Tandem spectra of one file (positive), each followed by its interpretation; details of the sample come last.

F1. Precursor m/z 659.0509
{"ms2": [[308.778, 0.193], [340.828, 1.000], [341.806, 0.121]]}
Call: Reads as inorganic or metal-containing ion. (p = 0.65). RT 5.8 min.

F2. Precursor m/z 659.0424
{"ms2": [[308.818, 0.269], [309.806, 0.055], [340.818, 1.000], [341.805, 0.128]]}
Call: Reads as inorganic or metal-containing ion. (p = 0.65). RT 5.9 min.

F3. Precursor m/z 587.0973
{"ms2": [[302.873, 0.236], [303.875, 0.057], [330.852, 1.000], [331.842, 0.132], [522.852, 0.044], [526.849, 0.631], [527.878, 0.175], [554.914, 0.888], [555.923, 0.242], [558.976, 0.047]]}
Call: Reads as inorganic or metal-containing ion. (p = 0.65). RT 7.7 min.

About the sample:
Species: Fungi
Acquired on: amaZon X
Preparation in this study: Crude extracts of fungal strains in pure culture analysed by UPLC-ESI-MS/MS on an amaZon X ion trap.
Sample: method: UPLC-ESI-MS/MS, amaZon X; material: crude extract of pure fungal culture; setting: root endosphere isolate
Title: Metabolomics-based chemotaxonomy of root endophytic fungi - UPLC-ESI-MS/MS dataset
Keywords: Endophytes, Fungi
